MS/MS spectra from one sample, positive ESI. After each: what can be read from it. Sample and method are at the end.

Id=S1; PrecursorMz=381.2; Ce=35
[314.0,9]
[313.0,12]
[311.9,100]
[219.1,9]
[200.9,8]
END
Tentative composition C15H29N2O9+. The call may need more than this one scan. It comes off at 6.7 min.

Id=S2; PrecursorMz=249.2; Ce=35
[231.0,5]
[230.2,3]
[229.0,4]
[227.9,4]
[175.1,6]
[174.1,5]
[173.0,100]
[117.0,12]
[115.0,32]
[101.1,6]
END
Tentative composition C14H21N2O2+. The call may need more than this one scan. It comes off at 6.9 min.

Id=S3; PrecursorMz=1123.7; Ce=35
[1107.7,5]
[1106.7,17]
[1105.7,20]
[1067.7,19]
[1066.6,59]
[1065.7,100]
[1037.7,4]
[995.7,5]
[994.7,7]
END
Tentative composition C60H92N8NaO11+. The call may need more than this one scan. It comes off at 9.2 min.

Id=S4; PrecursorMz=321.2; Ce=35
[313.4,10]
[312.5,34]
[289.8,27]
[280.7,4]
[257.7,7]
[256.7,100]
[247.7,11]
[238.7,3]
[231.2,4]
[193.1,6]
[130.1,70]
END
Tentative composition C20H33O3+. The call may need more than this one scan. It comes off at 14.7 min.

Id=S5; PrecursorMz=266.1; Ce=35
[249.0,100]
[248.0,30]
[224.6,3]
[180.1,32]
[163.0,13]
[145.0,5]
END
Tentative composition C10H12N5O4+. The call may need more than this one scan. It comes off at 16.6 min.

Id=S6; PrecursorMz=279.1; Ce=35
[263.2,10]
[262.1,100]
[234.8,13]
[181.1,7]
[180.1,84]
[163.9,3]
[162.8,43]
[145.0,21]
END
Tentative composition C14H19N2O4+. The call may need more than this one scan. It comes off at 22.7 min.

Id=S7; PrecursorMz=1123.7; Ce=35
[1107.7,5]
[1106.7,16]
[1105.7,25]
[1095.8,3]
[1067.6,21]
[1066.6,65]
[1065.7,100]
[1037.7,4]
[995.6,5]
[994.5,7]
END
Tentative composition C60H92N8NaO11+. The call may need more than this one scan. It comes off at 27.1 min.

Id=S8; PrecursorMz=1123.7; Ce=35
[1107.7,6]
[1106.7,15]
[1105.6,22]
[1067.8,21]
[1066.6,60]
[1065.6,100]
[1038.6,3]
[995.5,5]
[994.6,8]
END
Tentative composition C60H92N8NaO11+. The call may need more than this one scan. It comes off at 30.0 min.
Ranked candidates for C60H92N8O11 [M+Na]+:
- Aureobasidin A, CCC(C)C1NC(=O)C2CCCN2C(=O)C(Cc2ccccc2)N(C)C(=O)C(Cc2ccccc2)NC(=O)C(C(C)C)N(C)C(=O)C(C(C)CC)OC(=O)C(C(C)(C)O)N(C)C(=O)C(CC(C)C)NC(=O)C(C(C)C)N(C)C1=O, p=46%
- other, p=54%

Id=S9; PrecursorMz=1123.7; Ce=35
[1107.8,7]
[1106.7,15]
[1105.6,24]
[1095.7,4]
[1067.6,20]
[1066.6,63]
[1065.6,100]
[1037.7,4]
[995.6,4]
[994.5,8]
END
Tentative composition C60H92N8NaO11+. The call may need more than this one scan. It comes off at 30.9 min.

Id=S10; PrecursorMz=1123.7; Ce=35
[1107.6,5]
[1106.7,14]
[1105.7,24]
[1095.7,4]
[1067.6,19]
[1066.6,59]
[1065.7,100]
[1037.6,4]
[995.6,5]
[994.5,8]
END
Tentative composition C60H92N8NaO11+. The call may need more than this one scan. It comes off at 36.3 min.

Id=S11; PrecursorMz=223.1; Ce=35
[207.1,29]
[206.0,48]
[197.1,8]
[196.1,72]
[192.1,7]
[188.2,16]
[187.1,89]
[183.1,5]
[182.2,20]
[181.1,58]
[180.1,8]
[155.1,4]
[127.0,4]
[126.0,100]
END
Tentative composition C15H15N2+. The call may need more than this one scan. It comes off at 44.6 min.

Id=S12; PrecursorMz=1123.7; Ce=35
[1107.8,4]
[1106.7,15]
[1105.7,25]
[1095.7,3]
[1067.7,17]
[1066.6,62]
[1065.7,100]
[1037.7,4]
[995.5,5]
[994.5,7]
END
Tentative composition C60H92N8NaO11+. The call may need more than this one scan. It comes off at 47.1 min.
Ranked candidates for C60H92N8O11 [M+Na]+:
- Aureobasidin A, CCC(C)C1NC(=O)C2CCCN2C(=O)C(Cc2ccccc2)N(C)C(=O)C(Cc2ccccc2)NC(=O)C(C(C)C)N(C)C(=O)C(C(C)CC)OC(=O)C(C(C)(C)O)N(C)C(=O)C(CC(C)C)NC(=O)C(C(C)C)N(C)C1=O, p=46%
- other, p=54%

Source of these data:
Organism listed for the study: Lotus japonicus
MS platform: LTQ-FT (Thermo Fisher Scientific)
Sample metadata: tissue: leaf; organism: Lotus japonicus; ecotype: B-129
Title: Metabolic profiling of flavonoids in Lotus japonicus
